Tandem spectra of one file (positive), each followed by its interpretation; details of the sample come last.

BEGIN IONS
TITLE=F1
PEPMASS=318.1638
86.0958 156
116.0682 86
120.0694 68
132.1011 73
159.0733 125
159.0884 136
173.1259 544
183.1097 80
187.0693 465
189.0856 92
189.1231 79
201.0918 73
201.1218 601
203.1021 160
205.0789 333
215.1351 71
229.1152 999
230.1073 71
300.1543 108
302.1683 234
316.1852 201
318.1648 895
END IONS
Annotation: Ion C13H24N3O6+, likely [M+H]+ of C13H23N3O6; structure open. Observed at 0.8 min.

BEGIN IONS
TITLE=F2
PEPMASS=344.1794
86.0951 19 C5H12N+
116.0697 33 C5H10NO2+
118.0856 62 C5H12NO2+
181.0956 27 C9H13N2O2+
183.1119 31 C9H15N2O2+
185.1622 26
187.1053 35 C8H15N2O3+
199.1052 148 C9H15N2O3+
201.1189 33
209.0872 26
211.1023 21
213.1596 32 C11H21N2O2+
215.1355 27
227.0989 275
228.1041 42
228.1350 20 C10H18N3O3+
229.1156 146 C10H17N2O4+
230.1145 26
247.1271 55 C10H19N2O5+ (C5H7NO lost)
326.1714 35 C15H24N3O5+ (H2O lost)
327.1620 17
344.1788 999 precursor
END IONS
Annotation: Ion C15H26N3O6+, likely [M+H]+ of C15H25N3O6; structure open. Confidence 0.97. Observed at 0.8 min.

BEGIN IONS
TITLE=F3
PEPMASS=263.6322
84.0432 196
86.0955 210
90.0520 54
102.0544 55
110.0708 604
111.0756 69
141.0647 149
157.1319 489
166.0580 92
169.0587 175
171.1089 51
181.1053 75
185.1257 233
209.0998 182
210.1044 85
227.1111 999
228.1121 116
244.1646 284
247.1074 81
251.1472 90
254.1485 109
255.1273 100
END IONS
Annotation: No annotation. Observed at 0.8 min.

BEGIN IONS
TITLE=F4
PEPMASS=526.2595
110.0703 166 C5H8N3+
166.0567 17
187.0663 26
201.1223 26 C9H17N2O3+
209.1023 73
227.1110 404
228.1169 38
244.1625 31 C11H22N3O3+
279.1089 22
299.1013 30 C11H15N4O6+
340.1901 16
341.2169 44
391.2062 38
397.2181 20 C17H29N6O5+
409.2149 36
419.1986 17
437.2105 42 C19H29N6O6+ (C3H7NO2 lost)
455.2245 18 C19H31N6O7+ (C3H5NO lost)
508.2466 77 C22H34N7O7+ (H2O lost)
509.2577 17
526.2592 999 precursor
END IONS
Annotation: [M+H]+ of C22H35N7O8; a weak lead is CC(C)CC(NC(=O)CNC(=O)C(N)CCC(=O)O)C(=O)NC(Cc1cnc[nH]1)C(=O)NC(C)C(=O)O or something close to it. Class: Polypeptides. Confidence 0.52. Observed at 0.9 min.
Chance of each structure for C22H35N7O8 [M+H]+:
  CC(C)CC(NC(=O)CNC(=O)C(N)CCC(=O)O)C(=O)NC(Cc1cnc[nH]1)C(=O)NC(C)C(=O)O: 0.24
  CCC(C)C(NC(=O)CNC(=O)C(N)CCC(=O)O)C(=O)NC(Cc1cnc[nH]1)C(=O)NC(C)C(=O)O (in silico): 0.03
  something else: 0.73

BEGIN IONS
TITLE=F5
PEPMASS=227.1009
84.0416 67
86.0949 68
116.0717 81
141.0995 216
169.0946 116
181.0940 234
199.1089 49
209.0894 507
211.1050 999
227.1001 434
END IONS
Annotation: Best ion formula, uncertain: C10H15N2O4+. Observed at 0.9 min.

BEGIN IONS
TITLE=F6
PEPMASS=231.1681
86.0964 404 C5H12N+
87.0810 27 C5H11O+
102.0511 27
104.0527 25
110.0571 25
116.0706 75 C5H10NO2+
117.0617 24
117.0805 68
118.0742 59
130.0880 24
130.1057 41
132.0980 41
171.0970 32
183.1137 32 C9H15N2O2+ (C2H8O lost)
185.1651 31 C10H21N2O+ (CH2O2 lost)
212.1228 26
213.0912 21
213.1166 21
222.1738 24
223.1495 22
228.1682 46
231.1693 999 precursor
END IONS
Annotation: Ion C11H23N2O3+, likely [M+H]+ of C11H22N2O3; structure open. Confidence 0.83. Observed at 0.9 min.

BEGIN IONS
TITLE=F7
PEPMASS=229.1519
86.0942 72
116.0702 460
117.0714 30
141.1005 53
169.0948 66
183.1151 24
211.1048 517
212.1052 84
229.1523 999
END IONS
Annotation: Composition C11H21N2O3+; not identified further. This scan alone may not settle the call. Observed at 1.0 min.

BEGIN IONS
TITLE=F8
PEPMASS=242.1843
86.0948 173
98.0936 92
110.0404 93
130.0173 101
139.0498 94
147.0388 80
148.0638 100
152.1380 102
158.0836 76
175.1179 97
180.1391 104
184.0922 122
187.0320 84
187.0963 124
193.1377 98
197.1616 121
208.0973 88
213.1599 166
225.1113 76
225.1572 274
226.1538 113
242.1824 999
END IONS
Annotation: Ranked ion formulas (unconfirmed): C12H24N3O2+ (35% of fragment height). The first would be C12H23N3O2 as [M+H]+. Assuming C12H24N3O2+: main product ions: 226.1538 C11H20N3O2+, 225.1572 C12H21N2O2+, 213.1599 C11H21N2O2+, 180.1391 C11H18NO+, 86.0948 C5H12N+. Neutral losses: NH3 to 225.1572, CH3NO to 197.1616. Observed at 1.0 min.

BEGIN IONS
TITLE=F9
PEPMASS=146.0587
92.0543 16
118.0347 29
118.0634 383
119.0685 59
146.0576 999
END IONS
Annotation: Ranked ion formulas (unconfirmed): C9H8NO+ (45% of fragment height). Neutral losses: CO to 118.0634. Observed at 1.0 min.

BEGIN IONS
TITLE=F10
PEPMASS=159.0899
117.0599 11
118.0549 21
118.0883 13
126.0397 9
127.0152 15
130.0631 26 C9H8N+ (CH3N lost)
132.0802 153 C9H10N+ (HCN lost)
133.0800 8
142.0580 10
159.0910 999 precursor
END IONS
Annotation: Ion C10H11N2+, likely [M+H]+ of C10H10N2; structure open. This scan alone may not settle the call. Confidence 0.71. Observed at 1.0 min.
Chance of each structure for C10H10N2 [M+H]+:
  1,5-Naphthalenediamine, Nc1cccc2c(N)cccc12: 0.14
  something else: 0.86

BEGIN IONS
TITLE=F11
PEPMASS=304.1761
98.0564 22
116.0697 30 C5H10NO2+
172.1078 24 C7H14N3O2+
175.0826 33
187.1051 62
200.1060 43 C13H14NO+
214.1660 24
217.1327 146 C13H17N2O+ (C2H5N3O lost)
245.1263 546 C14H17N2O2+ (CH5N3 lost)
246.1287 56
287.1483 56 C15H19N4O2+ (NH3 lost)
288.1556 24
304.1757 999 precursor
END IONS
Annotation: Likely N=C(N)NCCCC1NC(=O)C(Cc2ccccc2)NC1=O or a close isomer (C15H21N5O2, [M+H]+). Class: Carboxylic acids and derivatives. Confidence 0.72. Observed at 1.0 min.
Chance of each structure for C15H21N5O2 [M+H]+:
  N=C(N)NCCCC1NC(=O)C(Cc2ccccc2)NC1=O: 0.72
  something else: 0.28

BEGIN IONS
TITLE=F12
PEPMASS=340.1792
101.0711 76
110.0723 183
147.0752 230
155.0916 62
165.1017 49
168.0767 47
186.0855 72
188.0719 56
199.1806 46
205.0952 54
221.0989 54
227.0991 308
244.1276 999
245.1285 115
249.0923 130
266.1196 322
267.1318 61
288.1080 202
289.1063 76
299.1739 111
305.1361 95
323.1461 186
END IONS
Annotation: Best ion formula, uncertain: C18H22N5O2+. This scan alone may not settle the call. Some main peaks are unassigned, so the spectrum may be mixed. Observed at 1.1 min.

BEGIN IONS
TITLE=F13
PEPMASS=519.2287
102.0561 96 C4H8NO2+
147.0790 109
188.0674 92 C6H10N3O4+
189.0767 71
197.1255 152 C5H17N4O4+
205.0962 146 C11H13N2O2+
215.1387 382 C10H19N2O3+
227.1011 97 C10H15N2O4+
241.0788 204
243.1357 82
244.1275 999 C10H18N3O4+
245.1310 118
259.0916 312 C10H15N2O6+
277.0986 359
302.1262 117 C13H20NO7+
303.1376 134 C9H23N2O9+
318.1636 124 C13H24N3O6+
354.1658 123 C16H24N3O6+
372.1725 142
501.2357 109
516.2518 95
519.2321 954 precursor
END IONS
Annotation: Ion C21H35N4O11+, likely [M+H]+ of C21H34N4O11; structure open. This scan alone may not settle the call. Confidence 0.82. Observed at 1.1 min.
Chance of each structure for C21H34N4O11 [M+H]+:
  CC(C)CC(NC(=O)C(N)CCC(=O)O)C(=O)NC(CCC(=O)O)C(=O)NC(CCC(=O)O)C(=O)O (in silico): 0.12
  something else: 0.88

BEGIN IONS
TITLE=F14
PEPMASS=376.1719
86.0973 210 C5H12N+
116.0706 110 C5H10NO2+
132.1016 832 C6H14NO2+
181.0584 160
187.1053 101 C8H15N2O3+
188.0674 243 C6H10N3O4+
199.0677 170
201.1240 103 C9H17N2O3+
205.0971 184 C11H13N2O2+
217.0811 201 C8H13N2O5+
227.0658 259 C9H11N2O5+
229.1184 110 C10H17N2O4+
233.1260 406
245.0745 649 C9H13N2O6+
247.1259 292 C10H19N2O5+
261.1221 675 C14H17N2O3+
262.1245 195
312.1536 410 C14H22N3O5+ (CH2O2 + H2O lost)
340.1419 117
358.1599 715 C15H24N3O7+ (H2O lost)
359.1669 134
376.1728 999 precursor
END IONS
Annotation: Best ion formula, uncertain: C15H26N3O8+. This scan alone may not settle the call. Confidence 0.60. Observed at 1.1 min.

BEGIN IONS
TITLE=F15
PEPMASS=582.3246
129.1016 202 C6H13N2O+
130.1039 23
132.1005 22
181.1363 20
188.0661 25
195.0792 23 C14H11O+
205.0938 35 C6H13N4O4+
212.0977 26
215.1373 189
216.1417 34
227.0673 26
240.0971 21
240.1340 98 C11H18N3O3+
245.0743 23
343.2346 26
351.1639 38
358.1596 60 C15H24N3O7+
368.1924 24
376.1702 143
377.1709 32
465.2523 24
582.3231 999 precursor
END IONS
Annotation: Ion C26H44N7O8+, likely [M+H]+ of C26H43N7O8; structure open. Confidence 0.83. Observed at 1.1 min.
Chance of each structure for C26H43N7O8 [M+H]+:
  CC(C)C(NC(=O)C1CCCN1C(=O)C(CCCCN)NC(=O)C(CCC(N)=O)NC(=O)C1CCC(=O)N1)C(=O)O (in silico): 0.15
  something else: 0.85

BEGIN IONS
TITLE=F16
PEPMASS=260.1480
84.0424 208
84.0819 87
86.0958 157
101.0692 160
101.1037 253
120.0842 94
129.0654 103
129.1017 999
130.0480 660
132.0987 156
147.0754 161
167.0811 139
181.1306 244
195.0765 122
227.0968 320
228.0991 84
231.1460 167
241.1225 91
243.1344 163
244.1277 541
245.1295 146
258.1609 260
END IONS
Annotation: Best ion formula, uncertain: C12H22NO5+. This scan alone may not settle the call. Some main peaks are unassigned, so the spectrum may be mixed. Observed at 1.1 min.

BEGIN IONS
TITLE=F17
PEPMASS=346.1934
86.0956 258 C5H12N+
102.0582 131
110.0692 165 C5H8N3+
116.0707 166 C5H10NO2+
118.0856 999 C5H12NO2+
129.1003 131 C6H13N2O+
173.1248 211
183.1111 815 C9H15N2O2+
199.1030 170
201.1224 881 C9H17N2O3+
205.0970 118
211.1062 317 C10H15N2O3+
212.1137 120 C7H18NO6+
215.1393 241 C10H19N2O3+
217.0835 184
227.1059 200
229.1152 828 C10H17N2O4+
233.0944 155 C12H13N2O3+
262.1372 320 C10H20N3O5+ (C5H8O lost)
328.1860 250 C15H26N3O5+ (H2O lost)
344.1844 240
346.1935 427 precursor
END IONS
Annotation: [M+H]+ of C15H27N3O6; a weak lead is Glu-Val-Val, CC(C)C(NC(=O)C(NC(=O)C(N)CCC(=O)O)C(C)C)C(=O)O or something close to it. Confidence 0.50. Observed at 1.1 min.
Chance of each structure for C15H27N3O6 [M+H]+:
  Glu-Val-Val, CC(C)C(NC(=O)C(NC(=O)C(N)CCC(=O)O)C(C)C)C(=O)O: 0.36
  something else: 0.64

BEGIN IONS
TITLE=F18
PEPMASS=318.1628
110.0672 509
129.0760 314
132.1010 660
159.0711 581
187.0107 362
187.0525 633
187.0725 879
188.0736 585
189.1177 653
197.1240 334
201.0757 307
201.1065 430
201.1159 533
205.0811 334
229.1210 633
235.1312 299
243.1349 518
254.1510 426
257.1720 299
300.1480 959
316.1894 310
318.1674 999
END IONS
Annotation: Best ion formula, uncertain: C13H24N3O6+. This scan alone may not settle the call. Observed at 1.2 min.

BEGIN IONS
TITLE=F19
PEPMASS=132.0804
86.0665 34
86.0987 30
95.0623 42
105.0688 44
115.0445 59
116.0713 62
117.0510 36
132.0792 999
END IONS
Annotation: Best ion formula, uncertain: C9H10N+. Observed at 1.2 min.

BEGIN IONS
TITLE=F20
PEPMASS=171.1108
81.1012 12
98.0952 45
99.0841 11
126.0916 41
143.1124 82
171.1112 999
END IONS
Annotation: Composition C8H15N2O2+; not identified further. This scan alone may not settle the call. Observed at 1.2 min.

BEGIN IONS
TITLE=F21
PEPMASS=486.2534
102.0558 60 C4H8NO2+
147.0755 77 C5H11N2O3+
183.1153 45 C14H15+
205.0958 43 C11H13N2O2+
217.1249 40
229.1526 999 C11H21N2O3+
230.1543 153
240.0925 51 C5H14N5O6+
244.1241 134 C5H18N5O6+
244.1679 50
245.1093 264
258.1075 135 C10H16N3O5+
286.1760 78 C13H24N3O4+
468.2297 62
486.2535 259 precursor
END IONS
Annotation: Ion C21H36N5O8+, likely [M+H]+ of C21H35N5O8; structure open. This scan alone may not settle the call. Confidence 0.78. Observed at 1.2 min.
Chance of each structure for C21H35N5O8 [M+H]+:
  CC(C)CC(N)C(=O)NC(CCC(N)=O)C(=O)N1CCCC1C(=O)NC(CCC(=O)O)C(=O)O (in silico): 0.07
  CCC(C)C(N)C(=O)NC(CCC(N)=O)C(=O)N1CCCC1C(=O)NC(CCC(=O)O)C(=O)O (in silico): 0.05
  something else: 0.88

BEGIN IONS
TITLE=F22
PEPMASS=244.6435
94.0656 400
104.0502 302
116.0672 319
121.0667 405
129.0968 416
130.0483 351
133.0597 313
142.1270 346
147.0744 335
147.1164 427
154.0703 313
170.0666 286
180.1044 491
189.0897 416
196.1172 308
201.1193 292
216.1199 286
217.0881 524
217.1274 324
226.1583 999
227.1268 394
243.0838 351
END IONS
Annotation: Unassigned. Observed at 1.2 min.

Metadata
Organism: Staphylococcus haemolyticus
Instrument: maXis
This injection: medium: Tryptic Soy Broth; extract: methanol; setting: healthy human skin isolate; material: bacterial culture supernatant extract
Dataset: Staphylococcus healthy skin isolates
MassIVE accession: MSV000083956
